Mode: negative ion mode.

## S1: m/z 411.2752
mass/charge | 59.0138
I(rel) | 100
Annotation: Tentative composition C23H39O6-. Estimated probability 0.56. CE 27.5.
Fragment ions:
59.0138 C2H3O2-

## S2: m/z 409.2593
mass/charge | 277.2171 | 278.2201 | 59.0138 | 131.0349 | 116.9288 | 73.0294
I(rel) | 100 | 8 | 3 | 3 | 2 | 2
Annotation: Likely formula C23H38O6 ([M-H]-, ion C23H37O6-). Estimated probability 0.85. CE 27.5.
Fragment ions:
277.2171 C18H29O2-

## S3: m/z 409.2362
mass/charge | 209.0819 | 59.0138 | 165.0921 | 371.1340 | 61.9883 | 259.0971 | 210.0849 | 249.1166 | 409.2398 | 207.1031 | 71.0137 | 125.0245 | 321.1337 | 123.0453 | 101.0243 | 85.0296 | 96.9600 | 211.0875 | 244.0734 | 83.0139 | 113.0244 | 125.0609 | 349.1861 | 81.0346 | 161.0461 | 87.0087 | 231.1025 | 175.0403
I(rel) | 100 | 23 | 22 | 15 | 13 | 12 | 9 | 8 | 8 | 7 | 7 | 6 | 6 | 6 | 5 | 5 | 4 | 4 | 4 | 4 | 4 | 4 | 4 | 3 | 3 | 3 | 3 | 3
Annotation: Fragments with one fitting formula: 125.0245 C6H5O3-, 123.0453 C7H7O2-, 101.0243 C4H5O3-, 85.0296 C4H5O2-, 71.0137 C3H3O2-, 59.0138 C2H3O2-. CE 27.5.

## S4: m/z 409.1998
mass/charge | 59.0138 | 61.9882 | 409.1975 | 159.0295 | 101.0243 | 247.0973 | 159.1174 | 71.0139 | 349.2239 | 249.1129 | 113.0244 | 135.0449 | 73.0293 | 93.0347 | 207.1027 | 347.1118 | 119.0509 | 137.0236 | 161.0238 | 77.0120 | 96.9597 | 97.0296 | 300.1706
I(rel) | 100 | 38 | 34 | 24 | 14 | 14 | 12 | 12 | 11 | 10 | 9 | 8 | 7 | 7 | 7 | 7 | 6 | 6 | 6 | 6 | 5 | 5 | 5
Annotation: Fragments with one fitting formula: 113.0244 C5H5O3-, 101.0243 C4H5O3-, 97.0296 C5H5O2-, 93.0347 C6H5O-, 73.0293 C3H5O2-, 71.0139 C3H3O2-, 59.0138 C2H3O2-. CE 27.5.

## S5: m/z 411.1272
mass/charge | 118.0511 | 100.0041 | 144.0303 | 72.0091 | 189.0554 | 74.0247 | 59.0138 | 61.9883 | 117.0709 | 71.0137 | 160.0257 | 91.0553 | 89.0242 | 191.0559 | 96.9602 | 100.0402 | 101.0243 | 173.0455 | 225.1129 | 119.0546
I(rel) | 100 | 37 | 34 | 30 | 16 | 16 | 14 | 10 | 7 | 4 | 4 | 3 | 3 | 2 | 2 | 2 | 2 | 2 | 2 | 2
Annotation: Likely N6-Threonylcarbamoyladenosine, CC(O)C(NC(=O)Nc1ncnc2c1ncn2C1OC(CO)C(O)C1O)C(=O)O (C15H20N6O8, [M-H]-). Estimated probability 0.83. CE 27.5.
Fragment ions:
59.0138 C2H3O2- acetate or sugar cross-ring ion
71.0137 C3H3O2-
72.0091 C2H2NO2-
74.0247 C2H4NO2- glycinate
100.0041 C3H2NO3-
117.0709 C9H9-
118.0511 C4H8NO3- (piece *NC(C(=O)O)C(C)O)
144.0303 C5H6NO4- (piece *C(=O)NC(C(=O)O)C(C)O)
160.0257 C5H6NO5-
189.0554 C11H9O3-
Ranked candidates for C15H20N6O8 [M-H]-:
N6-Threonylcarbamoyladenosine, CC(O)C(NC(=O)Nc1ncnc2c1ncn2C1OC(CO)C(O)C1O)C(=O)O, p=83%
other, p=17%

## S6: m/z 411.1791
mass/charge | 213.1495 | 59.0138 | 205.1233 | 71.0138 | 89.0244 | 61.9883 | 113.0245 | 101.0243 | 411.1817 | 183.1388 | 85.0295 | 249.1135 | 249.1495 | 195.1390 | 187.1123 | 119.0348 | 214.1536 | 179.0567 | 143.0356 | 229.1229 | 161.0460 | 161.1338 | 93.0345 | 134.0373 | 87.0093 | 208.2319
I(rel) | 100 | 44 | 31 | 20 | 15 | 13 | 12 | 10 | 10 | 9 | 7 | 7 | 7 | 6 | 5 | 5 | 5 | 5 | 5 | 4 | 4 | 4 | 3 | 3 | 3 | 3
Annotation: Fragments with one fitting formula: 113.0245 C5H5O3-, 101.0243 C4H5O3-, 89.0244 C3H5O3-, 85.0295 C4H5O2-, 71.0138 C3H3O2-, 59.0138 C2H3O2-. CE 27.5.

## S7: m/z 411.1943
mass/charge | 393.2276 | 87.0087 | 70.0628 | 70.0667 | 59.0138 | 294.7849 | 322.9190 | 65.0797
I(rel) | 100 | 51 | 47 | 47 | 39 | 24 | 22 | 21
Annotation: Fragments with one fitting formula: 87.0087 C3H3O3-, 70.0667 C4H8N-, 59.0138 C2H3O2-. CE 27.5.

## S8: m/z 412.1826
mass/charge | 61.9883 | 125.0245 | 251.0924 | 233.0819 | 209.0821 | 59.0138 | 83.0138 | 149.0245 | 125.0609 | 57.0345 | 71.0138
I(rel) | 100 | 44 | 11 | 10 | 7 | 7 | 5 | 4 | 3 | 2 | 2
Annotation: Fragments with one fitting formula: 125.0245 C6H5O3-, 83.0138 C4H3O2-, 59.0138 C2H3O2-. CE 27.5.

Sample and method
Source given for the study: Biancaea decapetala
MS platform: Q Exactive
Title: Reference metabolome of Biancaea decapetala, several tissues, redundant spectra removed
